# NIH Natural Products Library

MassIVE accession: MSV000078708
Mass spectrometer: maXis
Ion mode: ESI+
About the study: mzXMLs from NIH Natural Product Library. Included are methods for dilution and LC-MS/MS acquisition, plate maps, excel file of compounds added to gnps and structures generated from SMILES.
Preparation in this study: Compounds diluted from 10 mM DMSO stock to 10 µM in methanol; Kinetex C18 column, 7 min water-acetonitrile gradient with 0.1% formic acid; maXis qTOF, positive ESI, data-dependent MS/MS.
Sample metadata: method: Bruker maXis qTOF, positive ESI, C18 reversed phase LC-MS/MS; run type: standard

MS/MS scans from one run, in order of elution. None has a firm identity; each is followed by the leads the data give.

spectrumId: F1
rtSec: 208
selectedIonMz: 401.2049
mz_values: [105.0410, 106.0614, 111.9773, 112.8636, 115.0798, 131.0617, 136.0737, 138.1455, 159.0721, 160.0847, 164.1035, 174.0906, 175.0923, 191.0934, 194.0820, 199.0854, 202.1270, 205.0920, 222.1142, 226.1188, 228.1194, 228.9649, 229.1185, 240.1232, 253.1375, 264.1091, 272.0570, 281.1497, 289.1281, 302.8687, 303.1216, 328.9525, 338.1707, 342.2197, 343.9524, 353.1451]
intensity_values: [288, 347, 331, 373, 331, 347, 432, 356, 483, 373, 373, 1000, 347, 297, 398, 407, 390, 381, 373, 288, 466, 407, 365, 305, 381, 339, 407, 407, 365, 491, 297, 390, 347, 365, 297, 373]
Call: Ion formula C22H29N2O5+; adduct and structure open. A better scan would help confirm this.

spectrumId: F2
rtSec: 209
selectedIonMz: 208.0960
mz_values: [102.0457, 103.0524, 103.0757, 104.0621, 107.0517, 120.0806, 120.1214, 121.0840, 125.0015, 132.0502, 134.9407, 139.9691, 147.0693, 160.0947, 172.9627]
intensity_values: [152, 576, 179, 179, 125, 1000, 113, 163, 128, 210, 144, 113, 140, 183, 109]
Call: C11H14NO3+; most likely C11H13NO3 as [M+H]+. No structure assigned. Much of the strong signal is not assigned to this ion.

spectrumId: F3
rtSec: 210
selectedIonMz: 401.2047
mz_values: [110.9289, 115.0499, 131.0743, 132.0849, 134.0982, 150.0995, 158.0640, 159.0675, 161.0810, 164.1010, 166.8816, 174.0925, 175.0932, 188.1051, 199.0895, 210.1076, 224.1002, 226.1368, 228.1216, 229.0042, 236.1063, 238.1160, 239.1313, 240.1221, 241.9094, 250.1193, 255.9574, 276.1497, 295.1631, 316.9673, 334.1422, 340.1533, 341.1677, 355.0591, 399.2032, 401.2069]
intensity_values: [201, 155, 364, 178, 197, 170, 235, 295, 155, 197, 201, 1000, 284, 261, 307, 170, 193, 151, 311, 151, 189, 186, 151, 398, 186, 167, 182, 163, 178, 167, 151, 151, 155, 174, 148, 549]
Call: Tentatively Reserpic acid, COc1ccc2c3c([nH]c2c1)C1CC2C(CC(O)C(OC)C2C(=O)O)CN1CC3 or a related isomer (C22H28N2O5, [M+H]+).
Assigned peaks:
340.1533 = C20H22NO4+ (loss of C2H7NO)
334.1422 = C21H20NO3+ (loss of CH9NO2)
295.1631 = C15H23N2O4+
240.1221 = C12H18NO4+
236.1063 = C16H14NO+
228.1216 = C11H18NO4+
199.0895 = C12H11N2O+
174.0925 = C11H12NO+
161.0810 = C7H13O4+
134.0982 = C9H12N+
115.0499 = C4H7N2O2+
Possible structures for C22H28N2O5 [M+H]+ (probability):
14% Reserpic acid, COc1ccc2c3c([nH]c2c1)C1CC2C(CC(O)C(OC)C2C(=O)O)CN1CC3
86% something else

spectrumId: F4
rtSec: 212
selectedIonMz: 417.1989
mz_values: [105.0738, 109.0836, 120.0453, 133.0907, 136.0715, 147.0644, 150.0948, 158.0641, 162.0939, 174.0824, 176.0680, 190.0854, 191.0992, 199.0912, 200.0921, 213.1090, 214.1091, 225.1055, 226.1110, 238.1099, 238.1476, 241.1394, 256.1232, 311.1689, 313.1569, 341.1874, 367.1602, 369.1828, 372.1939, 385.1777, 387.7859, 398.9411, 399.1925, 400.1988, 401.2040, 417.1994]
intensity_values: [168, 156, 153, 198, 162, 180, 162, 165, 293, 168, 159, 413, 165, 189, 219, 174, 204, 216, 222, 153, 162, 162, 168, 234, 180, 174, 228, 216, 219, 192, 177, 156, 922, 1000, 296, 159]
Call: Precursor loses H2O to 399.1925, CH4O to 385.1777.

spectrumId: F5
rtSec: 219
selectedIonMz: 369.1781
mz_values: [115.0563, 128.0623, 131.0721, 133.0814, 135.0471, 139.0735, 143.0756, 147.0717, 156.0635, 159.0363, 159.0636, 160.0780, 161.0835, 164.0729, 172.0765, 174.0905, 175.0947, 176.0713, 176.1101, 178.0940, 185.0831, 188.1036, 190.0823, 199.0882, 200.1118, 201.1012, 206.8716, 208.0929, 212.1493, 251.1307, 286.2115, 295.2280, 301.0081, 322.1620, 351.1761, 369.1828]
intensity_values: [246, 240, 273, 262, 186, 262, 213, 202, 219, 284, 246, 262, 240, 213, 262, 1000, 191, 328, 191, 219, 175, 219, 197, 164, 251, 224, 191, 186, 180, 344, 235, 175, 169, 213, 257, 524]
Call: C21H25N2O4+; most likely C21H24N2O4 as [M+H]+. No structure assigned.
Assigned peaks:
369.1828 = C21H25N2O4+ precursor
201.1012 = C12H13N2O+
199.0882 = C12H11N2O+
185.0831 = C9H13O4+
176.0713 = C10H10NO2+
174.0905 = C11H12NO+
172.0765 = C11H10NO+
164.0729 = C9H10NO2+
160.0780 = C10H10NO+
139.0735 = C3H11N2O4+
131.0721 = C6H11O3+
115.0563 = C9H7+

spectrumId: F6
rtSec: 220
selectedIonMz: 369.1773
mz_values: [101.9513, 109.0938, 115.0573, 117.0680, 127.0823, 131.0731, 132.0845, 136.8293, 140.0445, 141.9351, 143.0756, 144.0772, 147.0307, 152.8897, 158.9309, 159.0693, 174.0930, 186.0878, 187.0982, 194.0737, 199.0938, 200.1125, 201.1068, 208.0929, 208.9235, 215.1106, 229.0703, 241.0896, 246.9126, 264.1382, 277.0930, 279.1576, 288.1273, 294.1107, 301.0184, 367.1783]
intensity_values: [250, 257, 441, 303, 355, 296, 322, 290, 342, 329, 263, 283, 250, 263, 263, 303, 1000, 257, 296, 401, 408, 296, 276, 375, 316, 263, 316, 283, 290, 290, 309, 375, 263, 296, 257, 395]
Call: Ion formula C21H25N2O4+; adduct and structure open. A better scan would help confirm this. Much of the strong signal is not assigned to this ion.

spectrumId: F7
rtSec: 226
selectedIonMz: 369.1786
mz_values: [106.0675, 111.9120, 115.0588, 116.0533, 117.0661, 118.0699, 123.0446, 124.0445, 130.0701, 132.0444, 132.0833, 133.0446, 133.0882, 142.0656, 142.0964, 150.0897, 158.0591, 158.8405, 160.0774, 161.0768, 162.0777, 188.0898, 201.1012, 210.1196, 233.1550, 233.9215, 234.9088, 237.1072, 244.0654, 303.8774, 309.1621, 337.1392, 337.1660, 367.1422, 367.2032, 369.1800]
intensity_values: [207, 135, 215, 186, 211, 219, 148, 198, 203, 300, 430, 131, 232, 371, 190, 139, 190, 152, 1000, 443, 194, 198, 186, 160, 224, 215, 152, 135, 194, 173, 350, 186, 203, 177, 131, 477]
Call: Likely Mitraphylline, COC(=O)C1=COC(C)C2CN3CCC4(C(=O)Nc5ccccc54)C3CC12 or a close isomer (C21H24N2O4, [M+H]+). Much of the strong signal is not assigned to this ion.

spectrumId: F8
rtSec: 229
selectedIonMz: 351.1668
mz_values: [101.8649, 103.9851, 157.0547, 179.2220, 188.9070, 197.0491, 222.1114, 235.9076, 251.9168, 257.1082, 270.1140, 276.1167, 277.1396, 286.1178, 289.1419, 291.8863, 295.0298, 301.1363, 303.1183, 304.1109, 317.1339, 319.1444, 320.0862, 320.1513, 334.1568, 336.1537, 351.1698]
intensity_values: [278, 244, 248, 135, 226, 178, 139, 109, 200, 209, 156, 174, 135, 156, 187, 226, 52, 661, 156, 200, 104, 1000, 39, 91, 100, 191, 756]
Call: Tentative composition C21H23N2O3+. This ion alone may not settle the call.
Assigned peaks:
351.1698 = C21H23N2O3+ precursor
319.1444 = C20H19N2O2+ (loss of CH4O)
301.1363 = C20H17N2O+ (loss of CH6O2)
270.1140 = C16H16NO3+ (loss of C5H7N)
257.1082 = C18H13N2+ (loss of C3H10O3)
222.1114 = C12H16NO3+

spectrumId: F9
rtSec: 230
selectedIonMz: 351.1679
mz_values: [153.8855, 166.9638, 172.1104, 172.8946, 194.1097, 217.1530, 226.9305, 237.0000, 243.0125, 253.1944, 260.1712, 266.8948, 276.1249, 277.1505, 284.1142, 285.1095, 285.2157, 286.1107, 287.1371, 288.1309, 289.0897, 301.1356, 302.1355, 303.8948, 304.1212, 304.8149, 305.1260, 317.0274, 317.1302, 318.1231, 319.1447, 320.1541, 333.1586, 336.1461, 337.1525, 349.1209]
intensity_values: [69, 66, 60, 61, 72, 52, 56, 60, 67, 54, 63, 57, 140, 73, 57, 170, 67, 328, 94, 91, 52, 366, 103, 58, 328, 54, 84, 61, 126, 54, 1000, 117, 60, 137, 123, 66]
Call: Tentative composition C21H23N2O3+. This ion alone may not settle the call.
Assigned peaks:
337.1525 = C20H21N2O3+ (loss of CH2)
333.1586 = C21H21N2O2+ (loss of H2O)
319.1447 = C20H19N2O2+ (loss of CH4O)
317.1302 = C20H17N2O2+ (loss of CH6O)
301.1356 = C20H17N2O+ (loss of CH6O2)
287.1371 = C16H19N2O3+ (loss of C5H4)

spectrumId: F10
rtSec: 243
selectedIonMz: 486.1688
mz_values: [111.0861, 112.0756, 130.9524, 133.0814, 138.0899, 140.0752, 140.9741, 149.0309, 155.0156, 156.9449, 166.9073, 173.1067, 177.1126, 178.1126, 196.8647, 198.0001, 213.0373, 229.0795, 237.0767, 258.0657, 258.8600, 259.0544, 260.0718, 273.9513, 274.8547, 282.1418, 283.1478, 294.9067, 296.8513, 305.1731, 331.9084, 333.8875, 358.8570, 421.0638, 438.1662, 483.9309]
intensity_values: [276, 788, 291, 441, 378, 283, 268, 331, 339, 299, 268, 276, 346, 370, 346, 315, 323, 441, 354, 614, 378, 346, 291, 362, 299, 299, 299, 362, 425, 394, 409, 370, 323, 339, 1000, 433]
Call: Tentatively Afatinib, CN(C)CC=CC(=O)Nc1cc2c(Nc3ccc(F)c(Cl)c3)ncnc2cc1OC1CCOC1 (C24H25ClFN5O3, [M+H]+).
Assigned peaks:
438.1662 = C23H25ClN5O2+ (loss of CHFO)
213.0373 = C13H6FO2+
173.1067 = C11H13N2+
155.0156 = C7H4FO3+
130.9524 = C4ClO3+
112.0756 = C6H10NO+
Possible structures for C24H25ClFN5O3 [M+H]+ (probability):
58% Afatinib, CN(C)CC=CC(=O)Nc1cc2c(Nc3ccc(F)c(Cl)c3)ncnc2cc1OC1CCOC1
42% something else

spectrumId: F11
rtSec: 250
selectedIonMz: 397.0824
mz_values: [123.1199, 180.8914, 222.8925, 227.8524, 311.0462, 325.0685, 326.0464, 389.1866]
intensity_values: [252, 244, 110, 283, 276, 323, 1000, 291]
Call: Candidate ion formulas, none certain: C21H18O6P+ 0.25.

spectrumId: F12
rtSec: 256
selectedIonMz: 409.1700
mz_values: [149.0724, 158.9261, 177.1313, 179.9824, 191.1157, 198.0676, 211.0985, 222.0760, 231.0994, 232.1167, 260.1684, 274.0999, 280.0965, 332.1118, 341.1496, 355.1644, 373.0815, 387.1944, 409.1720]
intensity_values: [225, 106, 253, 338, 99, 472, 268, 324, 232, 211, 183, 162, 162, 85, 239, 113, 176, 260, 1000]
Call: Tentatively CCCc1cc(=O)oc2cc(C)cc(OCC(=O)N3CCC(C(N)=O)CC3)c12 or a related isomer (C21H26N2O5, [M+Na]+). This ion alone may not settle the call.
Assigned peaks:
409.1720 = C21H26N2NaO5+ precursor
211.0985 = C11H15O4+
191.1157 = C9H16N2NaO+
149.0724 = C8H9N2O+

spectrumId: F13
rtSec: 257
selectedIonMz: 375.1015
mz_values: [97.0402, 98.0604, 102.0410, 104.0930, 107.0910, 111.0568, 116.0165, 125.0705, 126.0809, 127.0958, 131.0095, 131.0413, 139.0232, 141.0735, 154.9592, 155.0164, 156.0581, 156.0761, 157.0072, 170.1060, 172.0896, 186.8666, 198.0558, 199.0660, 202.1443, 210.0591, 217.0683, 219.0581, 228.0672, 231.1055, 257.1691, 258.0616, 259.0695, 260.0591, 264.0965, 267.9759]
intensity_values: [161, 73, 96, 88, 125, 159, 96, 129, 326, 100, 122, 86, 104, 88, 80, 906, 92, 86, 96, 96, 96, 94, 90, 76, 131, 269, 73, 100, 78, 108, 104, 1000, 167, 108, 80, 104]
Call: Fragments with one fitting formula: 111.0568 C5H7N2O+. Candidate ion formulas, none certain: C18H19N2O5S+ 0.13.

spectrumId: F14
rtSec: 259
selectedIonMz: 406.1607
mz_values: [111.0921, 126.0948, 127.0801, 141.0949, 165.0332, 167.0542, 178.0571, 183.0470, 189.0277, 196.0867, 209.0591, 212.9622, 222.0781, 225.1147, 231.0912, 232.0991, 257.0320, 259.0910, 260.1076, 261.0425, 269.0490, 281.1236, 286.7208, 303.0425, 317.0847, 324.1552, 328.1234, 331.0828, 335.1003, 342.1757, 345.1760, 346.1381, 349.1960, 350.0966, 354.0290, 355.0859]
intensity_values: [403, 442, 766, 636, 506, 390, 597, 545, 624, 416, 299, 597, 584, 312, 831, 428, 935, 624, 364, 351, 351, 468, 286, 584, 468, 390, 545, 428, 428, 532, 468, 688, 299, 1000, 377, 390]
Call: Precursor loses C4H8 to 350.0966, C2H4O2 to 346.1381, C6H10O4 to 260.1076.

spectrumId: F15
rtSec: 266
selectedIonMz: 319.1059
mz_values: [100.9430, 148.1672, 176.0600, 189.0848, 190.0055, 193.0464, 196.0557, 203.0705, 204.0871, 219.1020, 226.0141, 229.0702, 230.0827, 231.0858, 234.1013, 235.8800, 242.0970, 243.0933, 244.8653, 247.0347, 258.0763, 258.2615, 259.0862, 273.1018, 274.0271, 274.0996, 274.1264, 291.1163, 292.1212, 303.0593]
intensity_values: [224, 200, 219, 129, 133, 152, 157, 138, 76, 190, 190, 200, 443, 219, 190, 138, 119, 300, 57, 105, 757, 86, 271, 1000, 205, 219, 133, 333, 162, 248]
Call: Precursor loses CH2O2 to 273.1018, C2H4O2 to 259.0862. Candidate ion formulas, none certain: C11H19N4O5S+ 0.09.

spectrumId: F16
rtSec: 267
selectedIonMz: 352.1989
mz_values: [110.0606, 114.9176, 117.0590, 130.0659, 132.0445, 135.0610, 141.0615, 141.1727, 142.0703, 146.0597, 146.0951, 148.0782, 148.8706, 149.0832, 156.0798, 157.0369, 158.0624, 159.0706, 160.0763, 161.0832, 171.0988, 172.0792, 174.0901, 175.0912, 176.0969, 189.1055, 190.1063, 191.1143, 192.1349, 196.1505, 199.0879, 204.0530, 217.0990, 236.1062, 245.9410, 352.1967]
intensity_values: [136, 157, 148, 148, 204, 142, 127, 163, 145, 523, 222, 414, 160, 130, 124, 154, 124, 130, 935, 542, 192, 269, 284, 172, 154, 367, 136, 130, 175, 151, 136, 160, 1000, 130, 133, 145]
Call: Tentatively CC(C)c1ccc(NC(=O)N2CC3CC(C2)c2cccc(=O)n2C3)cc1 or a related isomer (C21H25N3O2, [M+H]+).
Assigned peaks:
236.1062 = C16H14NO+
217.0990 = C12H13N2O2+
199.0879 = C12H11N2O+
174.0901 = C11H12NO+
160.0763 = C10H10NO+
158.0624 = C10H8NO+
156.0798 = C11H10N+
146.0951 = C10H12N+
146.0597 = C9H8NO+
132.0445 = C8H6NO+
130.0659 = C9H8N+
110.0606 = C6H8NO+
Possible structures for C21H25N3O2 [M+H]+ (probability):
14% CC(C)c1ccc(NC(=O)N2CC3CC(C2)c2cccc(=O)n2C3)cc1
86% something else
